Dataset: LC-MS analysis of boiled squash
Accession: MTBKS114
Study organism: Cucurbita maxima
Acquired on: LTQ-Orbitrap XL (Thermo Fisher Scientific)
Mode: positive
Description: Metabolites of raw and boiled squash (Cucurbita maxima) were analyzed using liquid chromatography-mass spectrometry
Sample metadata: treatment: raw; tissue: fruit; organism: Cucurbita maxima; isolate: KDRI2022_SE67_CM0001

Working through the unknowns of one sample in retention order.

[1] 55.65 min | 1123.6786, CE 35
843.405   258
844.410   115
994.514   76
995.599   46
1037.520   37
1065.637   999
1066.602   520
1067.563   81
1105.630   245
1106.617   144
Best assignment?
[M+Na]+ of C60H92N8O11; a weak lead is Aureobasidin A, CCC(C)C1NC(=O)C2CCCN2C(=O)C(Cc2ccccc2)N(C)C(=O)C(Cc2ccccc2)NC(=O)C(C(C)C)N(C)C(=O)C(C(C)CC)OC(=O)C(C(C)(C)O)N(C)C(=O)C(CC(C)C)NC(=O)C(C(C)C)N(C)C1=O or something close to it. A better scan would help confirm this. (p = 0.67).
Ranked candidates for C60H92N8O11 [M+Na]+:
Aureobasidin A, CCC(C)C1NC(=O)C2CCCN2C(=O)C(Cc2ccccc2)N(C)C(=O)C(Cc2ccccc2)NC(=O)C(C(C)C)N(C)C(=O)C(C(C)CC)OC(=O)C(C(C)(C)O)N(C)C(=O)C(CC(C)C)NC(=O)C(C(C)C)N(C)C1=O: 14%
none of these: 86%

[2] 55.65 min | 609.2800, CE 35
174.127   29
195.070   160
236.169   73
365.212   129 C24H29O3+
368.186   116 C22H26NO4+
397.233   999 C20H33N2O6+
436.130   126
448.197   971 C23H30NO8+
577.248   229
592.275   28
What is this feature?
[M+H]+ of C33H40N2O9; best candidate, uncertain: Reserpine, COC(=O)C1C2CC3c4[nH]c5cc(OC)ccc5c4CCN3CC2CC(OC(=O)c2cc(OC)c(OC)c(OC)c2)C1OC. (p = 0.62).
Ranked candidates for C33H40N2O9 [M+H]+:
Reserpine, COC(=O)C1C2CC3c4[nH]c5cc(OC)ccc5c4CCN3CC2CC(OC(=O)c2cc(OC)c(OC)c(OC)c2)C1OC: 62%
Methoserpidine, COC(=O)C1C2CC3c4[nH]c5ccc(OC)cc5c4CCN3CC2CC(OC(=O)c2cc(OC)c(OC)c(OC)c2)C1OC: 13%
none of these: 25%

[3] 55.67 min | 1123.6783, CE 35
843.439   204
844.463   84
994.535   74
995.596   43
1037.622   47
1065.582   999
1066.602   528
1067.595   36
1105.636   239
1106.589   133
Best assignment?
Tentative composition C60H92N8NaO11+. A better scan would help confirm this. Some main peaks are unassigned, so the spectrum may be mixed.

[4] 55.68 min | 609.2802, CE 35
195.086   144 C7H15O6+
236.144   69 C17H18N+
336.280   30
365.224   134
368.173   92
397.227   999 C27H29N2O+
436.107   141 C23H18NO8+
448.238   940
577.311   239
591.268   31
What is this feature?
[M+H]+ of C33H40N2O9; best candidate, uncertain: Reserpine, COC(=O)C1C2CC3c4[nH]c5cc(OC)ccc5c4CCN3CC2CC(OC(=O)c2cc(OC)c(OC)c(OC)c2)C1OC. A better scan would help confirm this. (p = 0.58).
Ranked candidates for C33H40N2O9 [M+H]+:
Reserpine, COC(=O)C1C2CC3c4[nH]c5cc(OC)ccc5c4CCN3CC2CC(OC(=O)c2cc(OC)c(OC)c(OC)c2)C1OC: 58%
Methoserpidine, COC(=O)C1C2CC3c4[nH]c5ccc(OC)cc5c4CCN3CC2CC(OC(=O)c2cc(OC)c(OC)c(OC)c2)C1OC: 10%
none of these: 32%

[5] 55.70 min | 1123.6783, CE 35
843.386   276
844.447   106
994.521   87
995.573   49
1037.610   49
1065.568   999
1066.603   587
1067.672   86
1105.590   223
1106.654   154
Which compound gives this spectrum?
Tentative composition C60H92N8NaO11+. A better scan would help confirm this. Some main peaks are unassigned, so the spectrum may be mixed.

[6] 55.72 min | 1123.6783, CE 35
843.426   206
844.468   85
994.543   76 C54H77N5NaO11+
995.578   41
1037.522   43
1065.625   999 C58H86N6NaO11+
1066.623   532 C57H85N7NaO11+
1067.641   89
1105.614   222
1106.600   129
Which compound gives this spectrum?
[M+Na]+ of C60H92N8O11; a weak lead is Aureobasidin A, CCC(C)C1NC(=O)C2CCCN2C(=O)C(Cc2ccccc2)N(C)C(=O)C(Cc2ccccc2)NC(=O)C(C(C)C)N(C)C(=O)C(C(C)CC)OC(=O)C(C(C)(C)O)N(C)C(=O)C(CC(C)C)NC(=O)C(C(C)C)N(C)C1=O or something close to it. (p = 0.68).
Ranked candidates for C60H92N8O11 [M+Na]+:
Aureobasidin A, CCC(C)C1NC(=O)C2CCCN2C(=O)C(Cc2ccccc2)N(C)C(=O)C(Cc2ccccc2)NC(=O)C(C(C)C)N(C)C(=O)C(C(C)CC)OC(=O)C(C(C)(C)O)N(C)C(=O)C(CC(C)C)NC(=O)C(C(C)C)N(C)C1=O: 10%
none of these: 90%

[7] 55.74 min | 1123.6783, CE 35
843.427   217
844.441   86
994.547   81 C54H77N5NaO11+
995.609   42
1037.515   40
1065.601   999 C56H82N8NaO11+
1066.560   576
1067.623   130 C56H84N8NaO11+
1105.616   243
1106.633   167
What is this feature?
[M+Na]+ of C60H92N8O11; a weak lead is Aureobasidin A, CCC(C)C1NC(=O)C2CCCN2C(=O)C(Cc2ccccc2)N(C)C(=O)C(Cc2ccccc2)NC(=O)C(C(C)C)N(C)C(=O)C(C(C)CC)OC(=O)C(C(C)(C)O)N(C)C(=O)C(CC(C)C)NC(=O)C(C(C)C)N(C)C1=O or something close to it. A better scan would help confirm this. (p = 0.67).
Ranked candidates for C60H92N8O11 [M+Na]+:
Aureobasidin A, CCC(C)C1NC(=O)C2CCCN2C(=O)C(Cc2ccccc2)N(C)C(=O)C(Cc2ccccc2)NC(=O)C(C(C)C)N(C)C(=O)C(C(C)CC)OC(=O)C(C(C)(C)O)N(C)C(=O)C(CC(C)C)NC(=O)C(C(C)C)N(C)C1=O: 14%
none of these: 86%

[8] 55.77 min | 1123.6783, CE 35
843.447   176
844.418   70
994.522   75 C52H73N7NaO11+
995.571   43
1038.585   34
1065.633   999
1066.612   526 C57H85N7NaO11+
1067.727   54
1105.594   230
1106.574   152
Identity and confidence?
Tentative composition C60H92N8NaO11+. (p = 0.63).
Ranked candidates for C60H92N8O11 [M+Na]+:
Aureobasidin A, CCC(C)C1NC(=O)C2CCCN2C(=O)C(Cc2ccccc2)N(C)C(=O)C(Cc2ccccc2)NC(=O)C(C(C)C)N(C)C(=O)C(C(C)CC)OC(=O)C(C(C)(C)O)N(C)C(=O)C(CC(C)C)NC(=O)C(C(C)C)N(C)C1=O: 18%
none of these: 82%

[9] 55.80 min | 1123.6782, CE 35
843.427   166
844.489   62
994.624   76
995.537   46
1037.531   46
1065.590   999 C56H82N8NaO11+
1066.609   624
1067.640   77
1105.653   256
1106.636   145
Which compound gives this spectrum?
[M+Na]+ of C60H92N8O11; a weak lead is Aureobasidin A, CCC(C)C1NC(=O)C2CCCN2C(=O)C(Cc2ccccc2)N(C)C(=O)C(Cc2ccccc2)NC(=O)C(C(C)C)N(C)C(=O)C(C(C)CC)OC(=O)C(C(C)(C)O)N(C)C(=O)C(CC(C)C)NC(=O)C(C(C)C)N(C)C1=O or something close to it. A better scan would help confirm this. (p = 0.67).
Ranked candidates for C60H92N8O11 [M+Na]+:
Aureobasidin A, CCC(C)C1NC(=O)C2CCCN2C(=O)C(Cc2ccccc2)N(C)C(=O)C(Cc2ccccc2)NC(=O)C(C(C)C)N(C)C(=O)C(C(C)CC)OC(=O)C(C(C)(C)O)N(C)C(=O)C(CC(C)C)NC(=O)C(C(C)C)N(C)C1=O: 14%
none of these: 86%

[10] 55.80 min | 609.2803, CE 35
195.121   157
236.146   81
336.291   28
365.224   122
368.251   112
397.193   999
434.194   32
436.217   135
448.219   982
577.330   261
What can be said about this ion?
[M+H]+ of C33H40N2O9; best candidate, uncertain: Reserpine, COC(=O)C1C2CC3c4[nH]c5cc(OC)ccc5c4CCN3CC2CC(OC(=O)c2cc(OC)c(OC)c(OC)c2)C1OC. A better scan would help confirm this. (p = 0.58).
Ranked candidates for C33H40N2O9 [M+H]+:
Reserpine, COC(=O)C1C2CC3c4[nH]c5cc(OC)ccc5c4CCN3CC2CC(OC(=O)c2cc(OC)c(OC)c(OC)c2)C1OC: 58%
Methoserpidine, COC(=O)C1C2CC3c4[nH]c5ccc(OC)cc5c4CCN3CC2CC(OC(=O)c2cc(OC)c(OC)c(OC)c2)C1OC: 10%
none of these: 32%

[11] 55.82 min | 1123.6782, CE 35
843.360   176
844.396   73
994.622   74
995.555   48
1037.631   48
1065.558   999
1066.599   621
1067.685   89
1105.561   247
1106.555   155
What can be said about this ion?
Tentative composition C60H92N8NaO11+. A better scan would help confirm this. Some main peaks are unassigned, so the spectrum may be mixed.

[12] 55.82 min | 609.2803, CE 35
174.089   29
195.089   150
236.166   70 C14H22NO2+
365.198   119
368.217   105
397.252   999
436.150   136
448.208   962
577.269   262
591.295   28
Annotation?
[M+H]+ of C33H40N2O9; a weak lead is Reserpine, COC(=O)C1C2CC3c4[nH]c5cc(OC)ccc5c4CCN3CC2CC(OC(=O)c2cc(OC)c(OC)c(OC)c2)C1OC or something close to it. A better scan would help confirm this. (p = 0.67).
Ranked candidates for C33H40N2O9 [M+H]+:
Reserpine, COC(=O)C1C2CC3c4[nH]c5cc(OC)ccc5c4CCN3CC2CC(OC(=O)c2cc(OC)c(OC)c(OC)c2)C1OC: 35%
Methoserpidine, COC(=O)C1C2CC3c4[nH]c5ccc(OC)cc5c4CCN3CC2CC(OC(=O)c2cc(OC)c(OC)c(OC)c2)C1OC: 9%
none of these: 56%

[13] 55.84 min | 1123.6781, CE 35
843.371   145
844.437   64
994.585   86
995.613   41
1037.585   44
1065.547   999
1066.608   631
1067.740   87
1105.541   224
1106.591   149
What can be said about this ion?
Tentative composition C60H92N8NaO11+. A better scan would help confirm this. Some main peaks are unassigned, so the spectrum may be mixed.

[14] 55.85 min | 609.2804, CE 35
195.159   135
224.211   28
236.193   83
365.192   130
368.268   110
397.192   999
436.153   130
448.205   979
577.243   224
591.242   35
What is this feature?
[M+H]+ of C33H40N2O9; a weak lead is Methoserpidine, COC(=O)C1C2CC3c4[nH]c5ccc(OC)cc5c4CCN3CC2CC(OC(=O)c2cc(OC)c(OC)c(OC)c2)C1OC or something close to it. A better scan would help confirm this. (p = 0.51).
Ranked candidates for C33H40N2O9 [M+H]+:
Reserpine, COC(=O)C1C2CC3c4[nH]c5cc(OC)ccc5c4CCN3CC2CC(OC(=O)c2cc(OC)c(OC)c(OC)c2)C1OC: 30%
Methoserpidine, COC(=O)C1C2CC3c4[nH]c5ccc(OC)cc5c4CCN3CC2CC(OC(=O)c2cc(OC)c(OC)c(OC)c2)C1OC: 20%
none of these: 50%

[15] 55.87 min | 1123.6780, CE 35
843.436   124
844.476   47
994.517   77
995.604   46
1037.608   43
1065.595   999 C56H82N8NaO11+
1066.580   547
1067.675   89
1105.631   244
1106.628   146
Which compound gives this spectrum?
[M+Na]+ of C60H92N8O11; a weak lead is Aureobasidin A, CCC(C)C1NC(=O)C2CCCN2C(=O)C(Cc2ccccc2)N(C)C(=O)C(Cc2ccccc2)NC(=O)C(C(C)C)N(C)C(=O)C(C(C)CC)OC(=O)C(C(C)(C)O)N(C)C(=O)C(CC(C)C)NC(=O)C(C(C)C)N(C)C1=O or something close to it. A better scan would help confirm this. (p = 0.68).
Ranked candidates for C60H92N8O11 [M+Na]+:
Aureobasidin A, CCC(C)C1NC(=O)C2CCCN2C(=O)C(Cc2ccccc2)N(C)C(=O)C(Cc2ccccc2)NC(=O)C(C(C)C)N(C)C(=O)C(C(C)CC)OC(=O)C(C(C)(C)O)N(C)C(=O)C(CC(C)C)NC(=O)C(C(C)C)N(C)C1=O: 68%
none of these: 32%
